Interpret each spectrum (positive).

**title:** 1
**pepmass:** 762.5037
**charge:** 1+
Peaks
512.6169 | 15 / 458.2354 | 19 / 457.2327 | 266 C21H39NaO7P+ / 455.2133 | 19 / 439.2247 | 14 /
437.2047 | 19 / 426.2347 | 14 / 364.2356 | 14 / 337.2722 | 33 / 300.9694 | 53 /
300.9102 | 17 / 209.7546 | 12 / 195.0039 | 25 / 186.0783 | 109 / 185.0769 | 249 /
184.0733 | 999 / 127.0047 | 21 / 126.0035 | 16 / 125.0000 | 215 / 120.9659 | 28 /
98.9848 | 25 / 95.0865 | 16 / 87.1004 | 29 / 86.0969 | 230 C5H12N+ / 81.0706 | 21 /
71.0737 | 26 / 67.0548 | 15 / 60.0816 | 39
Ion formula probably C41H74NNaO8P+. Confidence 0.57. The spectrum may be mixed. Retention time: 444 s. Collision energy 40.

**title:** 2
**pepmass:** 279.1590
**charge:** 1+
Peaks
261.2214 | 44 / 250.9384 | 108 / 232.9283 | 238 / 219.0573 | 190 / 214.9181 | 47 /
204.9332 | 51 / 201.0464 | 168 / 186.9232 | 49 / 176.9382 | 51 / 158.9279 | 144 /
150.0270 | 39 / 149.0234 | 999 C8H5O3+ / 135.1171 | 50 C10H15+ / 123.1172 | 68 C9H15+ / 121.1016 | 45 C9H13+ /
109.1014 | 128 C8H13+ / 107.0860 | 62 C8H11+ / 95.0860 | 286 C7H11+ / 93.0704 | 73 C7H9+ / 84.9602 | 128 /
83.0862 | 53 C6H11+ / 81.0705 | 263 C6H9+ / 80.9484 | 136 / 79.0550 | 58 C6H7+ / 69.0706 | 75 C5H9+ /
67.0549 | 220 C5H7+ / 57.0707 | 212 C4H9+ / 55.0550 | 58 C4H7+
Tentatively Dibutyl phthalate, CCCCOC(=O)c1ccccc1C(=O)OCCCC or a related isomer (C16H22O4, [M+H]+). Class: Benzene and substituted derivatives. Confidence 0.63. The spectrum may be mixed. Retention time: 445 s. Collision energy 40.
Possible structures for C16H22O4 [M+H]+ (probability): Dibutyl phthalate, CCCCOC(=O)c1ccccc1C(=O)OCCCC: 63% | Diisobutyl phthalate, CC(C)COC(=O)c1ccccc1C(=O)OCC(C)C: 6% | none of these: 31%

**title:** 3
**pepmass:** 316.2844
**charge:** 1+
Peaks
316.2847 | 804 precursor / 299.1989 | 56 / 298.2743 | 204 C18H36NO2+ (loss of H2O) / 280.2632 | 157 C18H34NO+ (loss of 2 H2O) / 215.2435 | 228 /
106.0865 | 516 C4H12NO2+ / 95.0859 | 63 C7H11+ / 88.0762 | 404 C4H10NO+ / 85.1016 | 92 C6H13+ / 71.0861 | 124 C5H11+ /
70.0657 | 188 C4H8N+ / 67.0548 | 80 C5H7+ / 60.0451 | 999 C2H6NO+ / 57.0707 | 193 C4H9+ / 55.0549 | 58 C4H7+
C18H38NO3+; most likely C18H37NO3 as [M+H]+. No structure assigned. Confidence 0.83. The spectrum may be mixed. Retention time: 444 s. Collision energy 40.
Possible structures for C18H37NO3 [M+H]+ (probability): 2-(hydroxymethyl)-5-tridecylpyrrolidine-3,4-diol, CCCCCCCCCCCCCC1NC(CO)C(O)C1O: 10% | none of these: 90%

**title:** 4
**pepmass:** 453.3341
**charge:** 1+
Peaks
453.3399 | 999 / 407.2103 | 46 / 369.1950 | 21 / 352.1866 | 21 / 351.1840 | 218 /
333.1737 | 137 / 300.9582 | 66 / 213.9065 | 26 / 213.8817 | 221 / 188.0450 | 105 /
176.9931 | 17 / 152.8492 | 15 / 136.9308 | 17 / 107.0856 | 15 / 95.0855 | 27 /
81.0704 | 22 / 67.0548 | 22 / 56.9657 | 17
Small ions: 107.0856 C8H11+, 95.0855 C7H11+, 81.0704 C6H9+, 67.0548 C5H7+. The spectrum may be mixed. Retention time: 445 s. Collision energy 40.

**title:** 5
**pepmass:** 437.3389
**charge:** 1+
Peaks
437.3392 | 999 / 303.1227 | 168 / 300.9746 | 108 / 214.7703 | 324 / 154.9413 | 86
Ion formula C28H46NaO2+; adduct and structure open. This ion alone may not settle the call. The spectrum may be mixed. Retention time: 444 s. Collision energy 40.

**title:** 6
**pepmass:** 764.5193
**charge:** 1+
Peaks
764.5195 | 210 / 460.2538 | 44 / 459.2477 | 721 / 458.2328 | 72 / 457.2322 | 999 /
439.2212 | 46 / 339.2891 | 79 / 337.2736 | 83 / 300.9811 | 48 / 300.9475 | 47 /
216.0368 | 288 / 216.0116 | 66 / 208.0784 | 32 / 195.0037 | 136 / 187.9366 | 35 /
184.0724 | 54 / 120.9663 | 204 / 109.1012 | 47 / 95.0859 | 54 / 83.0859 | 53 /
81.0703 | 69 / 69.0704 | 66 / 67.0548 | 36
Small ions: 95.0859 C7H11+, 83.0859 C6H11+, 81.0703 C6H9+, 69.0704 C5H9+. Retention time: 445 s. Collision energy 40.

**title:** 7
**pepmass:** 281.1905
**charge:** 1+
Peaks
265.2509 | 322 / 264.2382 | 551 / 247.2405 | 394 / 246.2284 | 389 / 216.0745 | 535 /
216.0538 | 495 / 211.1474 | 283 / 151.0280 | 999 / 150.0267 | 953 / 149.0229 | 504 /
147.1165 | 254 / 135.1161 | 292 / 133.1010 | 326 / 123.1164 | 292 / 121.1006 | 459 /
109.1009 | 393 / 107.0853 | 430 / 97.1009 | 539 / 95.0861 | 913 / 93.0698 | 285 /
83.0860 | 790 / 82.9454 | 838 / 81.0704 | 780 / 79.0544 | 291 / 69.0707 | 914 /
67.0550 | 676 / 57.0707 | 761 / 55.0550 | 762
Small ions: 133.1010 C10H13+, 109.1009 C8H13+, 107.0853 C8H11+, 97.1009 C7H13+, 95.0861 C7H11+, 93.0698 C7H9+, 83.0860 C6H11+, 81.0704 C6H9+, 79.0544 C6H7+, 69.0707 C5H9+, 67.0550 C5H7+, 57.0707 C4H9+. The spectrum may be mixed. Retention time: 446 s. Collision energy 40.

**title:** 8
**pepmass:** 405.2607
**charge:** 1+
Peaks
405.2644 | 999 precursor / 390.7858 | 19 / 388.2530 | 63 / 387.2503 | 435 C22H36NaO4+ (loss of H2O) / 369.2401 | 107 /
359.2559 | 22 C21H36NaO3+ (loss of CH2O2) / 337.1747 | 47 / 300.9736 | 107 / 200.9529 | 32 / 127.0521 | 19 /
105.0698 | 34 C8H9+ / 98.9752 | 18 / 95.0857 | 18 C7H11+ / 90.9771 | 28 / 82.0738 | 18 /
64.9779 | 49 / 56.9655 | 23
Tentatively 16,16-dimethyl Prostaglandin E1, CCCCC(C)(C)C(O)C=CC1C(O)CC(=O)C1CCCCCCC(=O)O or a related isomer (C22H38O5, [M+Na]+). Class: Fatty Acyls. Confidence 0.66. Retention time: 444 s. Collision energy 40.
Possible structures for C22H38O5 [M+Na]+ (probability): misoprostol, CCCCC(C)(O)CC=CC1C(O)CC(=O)C1CCCCCCC(=O)OC: 26% | 16,16-dimethyl Prostaglandin E1, CCCCC(C)(C)C(O)C=CC1C(O)CC(=O)C1CCCCCCC(=O)O: 9% | CC=C1CC(O)C(C=CC(O)CCCC(C)O)C1CCCCCCC(=O)O: 7% | 1a,1b-dihomo Prostaglandin E1, CCCCCC(O)C=CC1C(O)CC(=O)C1CCCCCCCCC(=O)O: 6% | none of these: 52%

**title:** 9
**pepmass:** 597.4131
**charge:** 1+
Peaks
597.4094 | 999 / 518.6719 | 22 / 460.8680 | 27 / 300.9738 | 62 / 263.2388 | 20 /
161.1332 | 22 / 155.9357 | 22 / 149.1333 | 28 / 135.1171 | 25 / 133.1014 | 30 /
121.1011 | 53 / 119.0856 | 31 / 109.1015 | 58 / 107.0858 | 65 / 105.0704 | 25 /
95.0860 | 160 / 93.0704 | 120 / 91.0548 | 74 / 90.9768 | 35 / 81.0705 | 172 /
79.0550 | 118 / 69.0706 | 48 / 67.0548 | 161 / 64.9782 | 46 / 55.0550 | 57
Small ions: 161.1332 C12H17+, 149.1333 C11H17+, 135.1171 C10H15+, 133.1014 C10H13+, 121.1011 C9H13+, 119.0856 C9H11+, 109.1015 C8H13+, 107.0858 C8H11+, 105.0704 C8H9+, 95.0860 C7H11+, 93.0704 C7H9+, 91.0548 C7H7+, 81.0705 C6H9+, 79.0550 C6H7+, 69.0706 C5H9+, 67.0548 C5H7+, 55.0550 C4H7+. Commonly read as 91.0548 (benzyl or tropylium), though other structures fit. Ranked ion formulas (unconfirmed): C37H57O6+, score 0.25; C35H58NaO6+, score 0.09. Retention time: 446 s. Collision energy 40.

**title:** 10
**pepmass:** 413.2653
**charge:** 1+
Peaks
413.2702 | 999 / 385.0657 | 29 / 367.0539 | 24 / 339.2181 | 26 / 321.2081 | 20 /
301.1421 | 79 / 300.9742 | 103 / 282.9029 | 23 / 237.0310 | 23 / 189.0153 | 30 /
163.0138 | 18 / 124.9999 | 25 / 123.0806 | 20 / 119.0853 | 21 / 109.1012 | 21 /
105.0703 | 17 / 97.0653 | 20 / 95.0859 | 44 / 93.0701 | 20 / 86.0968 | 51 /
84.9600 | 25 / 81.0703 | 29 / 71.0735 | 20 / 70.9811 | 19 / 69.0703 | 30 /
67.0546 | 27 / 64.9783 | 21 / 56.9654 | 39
Small ions: 123.0806 C8H11O+, 119.0853 C9H11+, 109.1012 C8H13+, 105.0703 C8H9+, 97.0653 C6H9O+, 95.0859 C7H11+, 93.0701 C7H9+, 86.0968 C5H12N+, 81.0703 C6H9+, 69.0703 C5H9+, 67.0546 C5H7+. Commonly read as 86.0968 (leucine or isoleucine immonium), though other structures fit. The spectrum may be mixed. Retention time: 445 s. Collision energy 40.

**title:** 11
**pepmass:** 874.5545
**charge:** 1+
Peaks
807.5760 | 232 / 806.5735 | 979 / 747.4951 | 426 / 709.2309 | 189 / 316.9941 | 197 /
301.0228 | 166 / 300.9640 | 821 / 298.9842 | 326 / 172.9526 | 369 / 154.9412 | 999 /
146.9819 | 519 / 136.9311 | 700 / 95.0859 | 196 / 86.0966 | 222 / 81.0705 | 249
Small ions: 95.0859 C7H11+, 86.0966 C5H12N+, 81.0705 C6H9+. Commonly read as 86.0966 (leucine or isoleucine immonium), though other structures fit. Retention time: 445 s. Collision energy 40.

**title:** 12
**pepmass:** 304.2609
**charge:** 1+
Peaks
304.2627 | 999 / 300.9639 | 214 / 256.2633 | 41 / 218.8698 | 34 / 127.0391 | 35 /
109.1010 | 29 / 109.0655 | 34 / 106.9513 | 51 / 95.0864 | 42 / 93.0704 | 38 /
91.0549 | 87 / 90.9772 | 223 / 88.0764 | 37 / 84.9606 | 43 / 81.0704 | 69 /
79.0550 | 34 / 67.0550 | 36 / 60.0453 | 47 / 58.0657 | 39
Ion formula C18H35NNaO+; adduct and structure open. This ion alone may not settle the call. Retention time: 445 s. Collision energy 40.

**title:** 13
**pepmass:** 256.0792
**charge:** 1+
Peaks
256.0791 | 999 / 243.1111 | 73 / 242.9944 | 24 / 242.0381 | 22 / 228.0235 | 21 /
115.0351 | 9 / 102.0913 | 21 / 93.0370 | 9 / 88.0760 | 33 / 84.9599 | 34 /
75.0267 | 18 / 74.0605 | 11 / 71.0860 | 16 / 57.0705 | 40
Small ions: 102.0913 C5H12NO+, 88.0760 C4H10NO+, 74.0605 C3H8NO+, 71.0860 C5H11+, 57.0705 C4H9+. Retention time: 445 s. Collision energy 40.

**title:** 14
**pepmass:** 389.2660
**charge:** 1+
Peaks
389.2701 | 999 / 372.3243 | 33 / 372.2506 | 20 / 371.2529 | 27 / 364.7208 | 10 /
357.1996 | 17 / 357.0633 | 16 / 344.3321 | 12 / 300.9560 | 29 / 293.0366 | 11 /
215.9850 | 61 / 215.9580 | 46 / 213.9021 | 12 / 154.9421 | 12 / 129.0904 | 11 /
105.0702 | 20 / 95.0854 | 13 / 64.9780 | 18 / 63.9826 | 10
Small ions: 105.0702 C8H9+, 95.0854 C7H11+. Retention time: 444 s. Collision energy 40.

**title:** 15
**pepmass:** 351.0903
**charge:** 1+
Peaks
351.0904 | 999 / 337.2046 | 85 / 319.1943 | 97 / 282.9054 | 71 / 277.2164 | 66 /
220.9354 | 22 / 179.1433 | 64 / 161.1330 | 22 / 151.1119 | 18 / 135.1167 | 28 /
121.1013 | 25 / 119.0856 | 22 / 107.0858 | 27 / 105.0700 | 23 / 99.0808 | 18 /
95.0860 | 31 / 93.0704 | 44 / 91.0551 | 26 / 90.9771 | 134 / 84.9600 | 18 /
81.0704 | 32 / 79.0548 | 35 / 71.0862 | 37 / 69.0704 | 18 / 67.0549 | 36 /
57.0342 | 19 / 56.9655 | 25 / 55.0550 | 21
Small ions: 161.1330 C12H17+, 151.1119 C10H15O+, 135.1167 C10H15+, 121.1013 C9H13+, 119.0856 C9H11+, 107.0858 C8H11+, 105.0700 C8H9+, 99.0808 C6H11O+, 95.0860 C7H11+, 93.0704 C7H9+, 91.0551 C7H7+, 81.0704 C6H9+, 79.0548 C6H7+, 71.0862 C5H11+, 69.0704 C5H9+, 67.0549 C5H7+, 57.0342 C3H5O+, 55.0550 C4H7+. Commonly read as 91.0551 (benzyl or tropylium), though other structures fit. Retention time: 444 s. Collision energy 40.

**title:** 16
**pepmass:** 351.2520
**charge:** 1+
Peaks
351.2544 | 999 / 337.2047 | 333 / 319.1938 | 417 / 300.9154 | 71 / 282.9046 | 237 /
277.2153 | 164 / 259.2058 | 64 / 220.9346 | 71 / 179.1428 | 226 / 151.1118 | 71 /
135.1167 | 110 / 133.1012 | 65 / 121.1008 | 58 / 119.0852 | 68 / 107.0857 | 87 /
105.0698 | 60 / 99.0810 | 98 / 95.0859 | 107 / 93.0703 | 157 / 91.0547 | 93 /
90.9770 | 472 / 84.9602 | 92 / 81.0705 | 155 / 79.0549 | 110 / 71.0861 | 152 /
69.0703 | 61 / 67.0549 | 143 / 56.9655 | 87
Small ions: 135.1167 C10H15+, 133.1012 C10H13+, 107.0857 C8H11+, 105.0698 C8H9+, 99.0810 C6H11O+, 95.0859 C7H11+, 93.0703 C7H9+, 91.0547 C7H7+, 81.0705 C6H9+, 79.0549 C6H7+, 71.0861 C5H11+, 69.0703 C5H9+, 67.0549 C5H7+. Commonly read as 91.0547 (benzyl or tropylium), though other structures fit. The spectrum may be mixed. Retention time: 443 s. Collision energy 40.

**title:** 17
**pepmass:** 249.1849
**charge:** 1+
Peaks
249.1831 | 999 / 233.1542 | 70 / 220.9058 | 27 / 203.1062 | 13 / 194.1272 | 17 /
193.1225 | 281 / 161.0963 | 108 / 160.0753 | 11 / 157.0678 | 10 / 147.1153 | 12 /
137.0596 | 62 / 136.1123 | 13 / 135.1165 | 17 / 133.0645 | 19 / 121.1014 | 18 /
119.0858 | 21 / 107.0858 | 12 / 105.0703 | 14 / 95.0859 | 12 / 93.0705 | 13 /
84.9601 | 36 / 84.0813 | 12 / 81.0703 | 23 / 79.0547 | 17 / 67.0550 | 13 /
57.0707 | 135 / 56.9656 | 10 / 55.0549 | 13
Neutral losses: C4H8 to 193.1225. Ranked ion formulas (unconfirmed): C16H25O2+, score 0.88. If C16H25O2+: fragments: 233.1542 C15H21O2+, 193.1225 C12H17O2+, 161.0963 C11H13O+, 137.0596 C8H9O2+, 135.1165 C10H15+, 133.0645 C9H9O+, 121.1014 C9H13+, 119.0858 C9H11+, 107.0858 C8H11+, 105.0703 C8H9+, 95.0859 C7H11+, 93.0705 C7H9+, 81.0703 C6H9+, 79.0547 C6H7+, 67.0550 C5H7+, 57.0707 C4H9+, 55.0549 C4H7+. Retention time: 446 s. Collision energy 40.

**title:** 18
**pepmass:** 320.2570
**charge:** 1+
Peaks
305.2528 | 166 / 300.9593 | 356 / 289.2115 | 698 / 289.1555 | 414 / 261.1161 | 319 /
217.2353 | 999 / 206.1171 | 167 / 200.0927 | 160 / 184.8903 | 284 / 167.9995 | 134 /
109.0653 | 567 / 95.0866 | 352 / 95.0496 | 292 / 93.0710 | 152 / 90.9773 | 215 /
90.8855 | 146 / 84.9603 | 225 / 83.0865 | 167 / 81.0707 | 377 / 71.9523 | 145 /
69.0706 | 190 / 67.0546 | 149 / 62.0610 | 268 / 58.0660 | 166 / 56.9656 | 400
Small ions: 109.0653 C7H9O+, 95.0496 C6H7O+, 81.0707 C6H9+, 69.0706 C5H9+, 67.0546 C5H7+. Retention time: 446 s. Collision energy 40.

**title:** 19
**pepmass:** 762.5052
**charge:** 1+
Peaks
710.0733 | 28 / 555.9916 | 13 / 458.2336 | 28 / 457.2322 | 276 C21H39NaO7P+ / 455.2114 | 17 /
437.2039 | 31 / 359.6596 | 16 / 337.2738 | 32 / 300.9805 | 72 / 300.9393 | 26 /
195.0033 | 22 / 186.0773 | 82 / 185.0769 | 253 / 184.0734 | 999 / 176.9934 | 15 /
127.0039 | 22 / 126.0036 | 22 / 125.0000 | 207 / 120.9661 | 33 / 104.1072 | 16 /
98.9844 | 26 / 95.0867 | 14 / 87.1006 | 41 / 86.0969 | 234 C5H12N+ / 81.0705 | 16 /
71.0739 | 28 / 69.0703 | 15 / 60.0815 | 45 C3H10N+
Ion formula probably C41H74NNaO8P+. Confidence 0.57. The spectrum may be mixed. Retention time: 446 s. Collision energy 40.

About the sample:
Source: Triticum aestivum
Instrument: Thermo Q Exactive HF-X Orbitrap
Method: positive polarity, C18
Strain: Zhoumai 22
Extract: 80% methanol
Material: grain
This injection: sample source: wheat grains; cultivar: ZM22
Study: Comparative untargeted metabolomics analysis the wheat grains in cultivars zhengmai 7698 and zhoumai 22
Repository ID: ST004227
